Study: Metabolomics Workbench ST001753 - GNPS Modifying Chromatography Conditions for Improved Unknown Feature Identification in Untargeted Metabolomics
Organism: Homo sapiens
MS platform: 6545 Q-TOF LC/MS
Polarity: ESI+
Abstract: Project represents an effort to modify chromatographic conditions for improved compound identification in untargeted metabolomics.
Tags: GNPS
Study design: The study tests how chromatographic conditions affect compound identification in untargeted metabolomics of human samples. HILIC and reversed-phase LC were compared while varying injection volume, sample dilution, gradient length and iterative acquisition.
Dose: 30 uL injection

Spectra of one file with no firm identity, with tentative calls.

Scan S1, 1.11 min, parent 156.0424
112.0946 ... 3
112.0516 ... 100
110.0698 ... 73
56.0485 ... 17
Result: Ion formula probably C3H11NO4P+.
Chance of each structure for C3H7O4P [M+NH4]+: Fosfomycin, CC1OC1P(=O)(O)O (0.11) | none of these (0.89)
Peak formulas, by exact mass: 56.0485: C3H6N+

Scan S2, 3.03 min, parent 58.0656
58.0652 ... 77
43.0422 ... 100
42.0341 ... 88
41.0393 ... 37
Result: The ion is C3H8N+. Possibly formed in the source.
Peak formulas, by exact mass: 58.0652: precursor | 42.0341: C2H4N+ | 41.0393: C3H5+

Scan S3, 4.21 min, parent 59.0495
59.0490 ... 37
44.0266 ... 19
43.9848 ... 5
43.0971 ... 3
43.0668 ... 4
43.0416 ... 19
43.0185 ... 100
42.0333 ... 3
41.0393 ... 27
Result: Ion formula probably C3H7O+.
Chance of each structure for C3H6O [M+H]+: Propanal, CCC=O (0.17) | none of these (0.83)
Peak formulas, by exact mass: 59.0490: precursor | 43.0185: C2H3O+ | 41.0393: C3H5+

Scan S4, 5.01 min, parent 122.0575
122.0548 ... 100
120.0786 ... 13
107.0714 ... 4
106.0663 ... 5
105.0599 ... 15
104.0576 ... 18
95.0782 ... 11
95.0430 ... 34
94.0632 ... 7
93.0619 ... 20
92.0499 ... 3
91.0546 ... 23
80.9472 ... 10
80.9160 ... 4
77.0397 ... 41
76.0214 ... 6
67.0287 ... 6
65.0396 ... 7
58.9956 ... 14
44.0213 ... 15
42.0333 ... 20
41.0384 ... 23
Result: Small ions: 67.0287 C3H3N2+, 42.0333 C2H4N+, 41.0384 C3H5+.

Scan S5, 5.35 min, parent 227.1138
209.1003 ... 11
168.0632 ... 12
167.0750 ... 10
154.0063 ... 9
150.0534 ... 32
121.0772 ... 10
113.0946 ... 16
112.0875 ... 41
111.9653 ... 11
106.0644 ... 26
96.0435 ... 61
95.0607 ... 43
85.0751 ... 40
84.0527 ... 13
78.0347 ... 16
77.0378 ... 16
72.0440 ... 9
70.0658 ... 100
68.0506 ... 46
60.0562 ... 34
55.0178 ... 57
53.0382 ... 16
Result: Likely formula C9H14N4O3 ([M+H]+, ion C9H15N4O3+).
Peak formulas, by exact mass: 168.0632: C6H8N4O2+• | 150.0534: C6H6N4O+• | 112.0875: C5H10N3+ | 106.0644: C7H8N+ | 96.0435: C5H6NO+ | 95.0607: C5H7N2+ | 85.0751: C4H9N2+ | 78.0347: C5H4N+ | 77.0378: C6H5+ | 72.0440: C3H6NO+ | 70.0658: C4H8N+ | 55.0178: C3H3O+ | 53.0382: C4H5+

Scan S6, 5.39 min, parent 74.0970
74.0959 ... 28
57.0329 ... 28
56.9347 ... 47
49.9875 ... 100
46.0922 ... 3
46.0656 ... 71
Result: Ion formula probably C4H12N+. Some main peaks are unassigned, so the spectrum may be mixed.

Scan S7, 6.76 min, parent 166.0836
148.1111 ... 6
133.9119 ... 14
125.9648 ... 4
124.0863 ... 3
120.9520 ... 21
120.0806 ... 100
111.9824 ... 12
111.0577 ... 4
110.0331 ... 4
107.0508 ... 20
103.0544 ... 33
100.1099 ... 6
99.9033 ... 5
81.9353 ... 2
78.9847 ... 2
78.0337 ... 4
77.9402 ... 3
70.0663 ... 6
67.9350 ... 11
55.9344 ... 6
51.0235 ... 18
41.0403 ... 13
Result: No confident match or formula.

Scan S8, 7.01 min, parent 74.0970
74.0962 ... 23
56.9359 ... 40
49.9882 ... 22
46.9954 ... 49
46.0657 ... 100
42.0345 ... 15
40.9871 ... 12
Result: Ion formula probably C4H12N+. The call may need more than this one scan.

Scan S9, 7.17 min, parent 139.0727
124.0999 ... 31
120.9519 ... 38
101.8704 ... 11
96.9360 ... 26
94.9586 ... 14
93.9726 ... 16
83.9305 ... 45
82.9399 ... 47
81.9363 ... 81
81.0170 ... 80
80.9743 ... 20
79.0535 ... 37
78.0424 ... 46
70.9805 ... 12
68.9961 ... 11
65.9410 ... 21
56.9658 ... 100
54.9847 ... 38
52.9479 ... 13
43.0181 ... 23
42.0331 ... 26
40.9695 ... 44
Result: Small ions: 79.0535 C6H7+, 43.0181 C2H3O+.

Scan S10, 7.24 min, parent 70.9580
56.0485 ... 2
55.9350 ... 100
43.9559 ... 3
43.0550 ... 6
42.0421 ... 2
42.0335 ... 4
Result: Likely inorganic or metal-containing ion.

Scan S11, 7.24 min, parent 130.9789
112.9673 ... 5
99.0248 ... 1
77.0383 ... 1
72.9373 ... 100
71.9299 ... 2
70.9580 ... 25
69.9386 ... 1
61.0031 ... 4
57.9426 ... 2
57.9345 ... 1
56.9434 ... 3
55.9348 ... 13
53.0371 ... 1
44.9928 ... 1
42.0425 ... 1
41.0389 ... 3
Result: Likely inorganic or metal-containing ion.

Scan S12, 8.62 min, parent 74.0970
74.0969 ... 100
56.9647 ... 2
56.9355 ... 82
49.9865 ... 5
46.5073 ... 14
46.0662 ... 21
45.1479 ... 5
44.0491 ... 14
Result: The ion is C4H12N+. Possibly formed in the source.

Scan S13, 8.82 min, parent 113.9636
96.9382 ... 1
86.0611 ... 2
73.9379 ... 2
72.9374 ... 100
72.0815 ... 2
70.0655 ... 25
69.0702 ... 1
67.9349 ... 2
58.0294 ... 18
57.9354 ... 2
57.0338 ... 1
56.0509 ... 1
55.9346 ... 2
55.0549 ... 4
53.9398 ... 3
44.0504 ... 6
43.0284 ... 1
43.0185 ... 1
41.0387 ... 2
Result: Likely inorganic or metal-containing ion.

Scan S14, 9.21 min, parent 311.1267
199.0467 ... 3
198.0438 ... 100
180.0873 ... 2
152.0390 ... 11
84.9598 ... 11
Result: Tentative formulas, best first: C12H24O7P+ (score 0.28, explains 68%).

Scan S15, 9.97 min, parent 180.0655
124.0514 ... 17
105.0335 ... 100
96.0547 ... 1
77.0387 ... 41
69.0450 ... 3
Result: Ion formula probably C9H10NO3+. Class: Benzene and substituted derivatives.
Peak formulas, by exact mass: 124.0514: C7H8O2+• | 105.0335: C7H5O+ | 77.0387: C6H5+

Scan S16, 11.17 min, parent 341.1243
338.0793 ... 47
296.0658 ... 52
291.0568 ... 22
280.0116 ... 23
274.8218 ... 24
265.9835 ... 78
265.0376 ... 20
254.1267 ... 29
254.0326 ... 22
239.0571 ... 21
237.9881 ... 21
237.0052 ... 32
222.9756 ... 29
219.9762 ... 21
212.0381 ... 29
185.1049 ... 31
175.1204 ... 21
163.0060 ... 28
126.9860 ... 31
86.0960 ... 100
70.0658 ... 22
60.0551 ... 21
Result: Precursor loses C2H7N to 296.0658. Small ions: 86.0960 C5H12N+, 70.0658 C4H8N+.

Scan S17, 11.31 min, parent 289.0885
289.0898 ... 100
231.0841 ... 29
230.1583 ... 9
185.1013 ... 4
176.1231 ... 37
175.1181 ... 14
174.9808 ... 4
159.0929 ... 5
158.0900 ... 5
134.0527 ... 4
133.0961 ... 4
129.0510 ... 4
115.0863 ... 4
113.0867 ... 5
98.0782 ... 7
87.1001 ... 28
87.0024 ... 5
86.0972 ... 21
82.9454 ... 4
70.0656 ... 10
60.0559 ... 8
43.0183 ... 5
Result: Small ions: 115.0863 C5H11N2O+, 86.0972 C5H12N+, 70.0656 C4H8N+, 43.0183 C2H3O+.

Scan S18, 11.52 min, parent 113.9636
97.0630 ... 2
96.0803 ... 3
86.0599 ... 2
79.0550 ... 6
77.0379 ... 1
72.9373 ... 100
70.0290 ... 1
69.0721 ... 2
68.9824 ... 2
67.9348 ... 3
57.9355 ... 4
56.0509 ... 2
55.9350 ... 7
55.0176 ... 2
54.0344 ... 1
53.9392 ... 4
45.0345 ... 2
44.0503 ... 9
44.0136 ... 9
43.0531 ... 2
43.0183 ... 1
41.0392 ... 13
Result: No confident match or formula.

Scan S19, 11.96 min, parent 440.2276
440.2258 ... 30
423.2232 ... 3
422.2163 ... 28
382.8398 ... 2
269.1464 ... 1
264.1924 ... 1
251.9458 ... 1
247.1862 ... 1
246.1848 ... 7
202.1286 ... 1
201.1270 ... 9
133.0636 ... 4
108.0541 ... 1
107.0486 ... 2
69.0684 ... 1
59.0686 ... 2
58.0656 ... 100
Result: [M+H]+ of C22H33NO8; a weak lead is CN(C)CC(c1ccc(OC2OC(C(=O)O)C(O)C(O)C2O)cc1)C1(O)CCCCC1 or something close to it. Class: Organooxygen compounds.
Chance of each structure for C22H33NO8 [M+H]+: CN(C)CC(c1ccc(OC2OC(C(=O)O)C(O)C(O)C2O)cc1)C1(O)CCCCC1 (0.68) | none of these (0.32)
Peak formulas, by exact mass: 440.2258: precursor | 422.2163: C22H32NO7+ | 246.1848: C16H24NO+ | 201.1270: C14H17O+ | 58.0656: C3H8N+

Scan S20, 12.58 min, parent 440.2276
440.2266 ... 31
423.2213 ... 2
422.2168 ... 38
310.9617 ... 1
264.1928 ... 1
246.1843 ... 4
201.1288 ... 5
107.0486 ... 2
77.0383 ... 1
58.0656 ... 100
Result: [M+H]+ of C22H33NO8; a weak lead is CN(C)CC(c1ccc(OC2OC(C(=O)O)C(O)C(O)C2O)cc1)C1(O)CCCCC1 or something close to it. Class: Organooxygen compounds.
Chance of each structure for C22H33NO8 [M+H]+: CN(C)CC(c1ccc(OC2OC(C(=O)O)C(O)C(O)C2O)cc1)C1(O)CCCCC1 (0.68) | none of these (0.32)
Peak formulas, by exact mass: 440.2266: precursor | 422.2168: C22H32NO7+ | 246.1843: C16H24NO+ | 58.0656: C3H8N+

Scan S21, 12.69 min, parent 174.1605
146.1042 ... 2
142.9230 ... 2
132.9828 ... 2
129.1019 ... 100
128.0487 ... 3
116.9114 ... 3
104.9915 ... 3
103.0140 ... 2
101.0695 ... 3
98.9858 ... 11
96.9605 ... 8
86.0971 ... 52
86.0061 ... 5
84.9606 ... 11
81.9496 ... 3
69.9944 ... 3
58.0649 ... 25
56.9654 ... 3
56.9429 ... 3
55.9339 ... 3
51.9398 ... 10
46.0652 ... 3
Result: Ion formula probably C8H20N3O+. The call may need more than this one scan.
Chance of each structure for C8H19N3O [M+H]+: 1-[3-(dimethylamino)propyl]-3-ethylurea, CCNC(=O)NCCCN(C)C (0.14) | none of these (0.86)
Peak formulas, by exact mass: 129.1019: C6H13N2O+ | 86.0971: C5H12N+ | 58.0649: C3H8N+

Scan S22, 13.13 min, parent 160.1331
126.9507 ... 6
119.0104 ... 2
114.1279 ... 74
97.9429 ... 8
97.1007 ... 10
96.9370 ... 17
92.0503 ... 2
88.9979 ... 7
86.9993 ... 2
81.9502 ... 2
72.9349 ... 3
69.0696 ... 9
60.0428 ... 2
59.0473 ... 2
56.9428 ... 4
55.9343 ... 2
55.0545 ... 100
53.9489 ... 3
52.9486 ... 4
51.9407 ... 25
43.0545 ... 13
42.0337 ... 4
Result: Precursor loses CH2O2 to 114.1279. Tentative formulas, best first: C8H18NO2+ (score 0.52, explains 49%). Top candidate: [M+H]+ of C8H17NO2. If C8H18NO2+: fragments: 114.1279 C7H16N+, 97.1007 C7H13+, 69.0696 C5H9+, 55.0545 C4H7+, 43.0545 C3H7+. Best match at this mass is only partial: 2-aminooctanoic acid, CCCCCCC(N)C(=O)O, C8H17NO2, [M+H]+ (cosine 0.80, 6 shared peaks).
